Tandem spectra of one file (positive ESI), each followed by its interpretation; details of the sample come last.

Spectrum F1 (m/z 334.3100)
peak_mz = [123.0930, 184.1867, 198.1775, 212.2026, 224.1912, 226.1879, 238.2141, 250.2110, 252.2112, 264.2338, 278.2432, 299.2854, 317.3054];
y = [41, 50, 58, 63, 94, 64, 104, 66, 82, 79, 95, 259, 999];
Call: Ion formula probably C22H40NO+. A better scan would help confirm this. Observed at 645 s.

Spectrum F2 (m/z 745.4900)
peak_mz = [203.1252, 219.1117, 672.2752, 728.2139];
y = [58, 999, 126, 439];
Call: Ion formula probably C44H65N4O6+. This ion alone may not settle the call. Observed at 667 s.

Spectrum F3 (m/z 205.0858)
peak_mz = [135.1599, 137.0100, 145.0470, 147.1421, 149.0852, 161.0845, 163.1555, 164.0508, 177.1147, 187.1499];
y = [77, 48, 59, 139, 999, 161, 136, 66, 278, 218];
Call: Ion formula probably C12H13O3+. A better scan would help confirm this. Some main peaks are unassigned, so the spectrum may be mixed. Observed at 640 s.

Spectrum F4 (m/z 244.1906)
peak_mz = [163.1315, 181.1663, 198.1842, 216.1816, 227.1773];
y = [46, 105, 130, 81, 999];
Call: Ion formula probably C13H26NO3+. A better scan would help confirm this. Some main peaks are unassigned, so the spectrum may be mixed. Observed at 617 s.

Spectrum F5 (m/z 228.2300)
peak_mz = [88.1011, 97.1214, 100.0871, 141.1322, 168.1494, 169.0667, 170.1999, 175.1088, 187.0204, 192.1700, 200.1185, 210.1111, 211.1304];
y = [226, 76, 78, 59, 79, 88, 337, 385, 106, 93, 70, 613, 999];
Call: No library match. No formula scored well. Observed at 627 s.

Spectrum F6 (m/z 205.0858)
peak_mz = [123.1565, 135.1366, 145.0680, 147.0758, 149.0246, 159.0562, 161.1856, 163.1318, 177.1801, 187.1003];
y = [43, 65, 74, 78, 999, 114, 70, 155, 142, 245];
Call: Ion formula C12H13O3+; adduct and structure open. A better scan would help confirm this. Observed at 614 s.

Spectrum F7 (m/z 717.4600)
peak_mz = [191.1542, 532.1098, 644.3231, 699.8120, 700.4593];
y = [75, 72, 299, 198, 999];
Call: Ion formula probably C42H61N4O6+. A better scan would help confirm this. Observed at 634 s.

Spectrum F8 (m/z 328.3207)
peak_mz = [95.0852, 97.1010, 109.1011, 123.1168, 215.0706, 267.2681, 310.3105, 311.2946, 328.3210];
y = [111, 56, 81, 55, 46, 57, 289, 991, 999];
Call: Likely NAE 18:0, CCCCCCCCCCCCCCCCCC(=O)NCCO or a close isomer (C20H41NO2, [M+H]+). Class: Organonitrogen compounds. (p = 0.70). Observed at 642 s.
Possible structures for C20H41NO2 [M+H]+ (probability): 70% NAE 18:0, CCCCCCCCCCCCCCCCCC(=O)NCCO; 30% none of these
Peak formulas, by exact mass: 95.0852 C7H11+; 97.1010 C7H13+; 109.1011 C8H13+; 123.1168 C9H15+; 267.2681 C18H35O+; 310.3105 C20H40NO+; 311.2946 C20H39O2+; 328.3210 C20H42NO2+ precursor

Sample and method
Acquired on: LTQ Velos ETD
Method: LC-MS/MS lipidomics, positive mode
Run type: pooled QC
Data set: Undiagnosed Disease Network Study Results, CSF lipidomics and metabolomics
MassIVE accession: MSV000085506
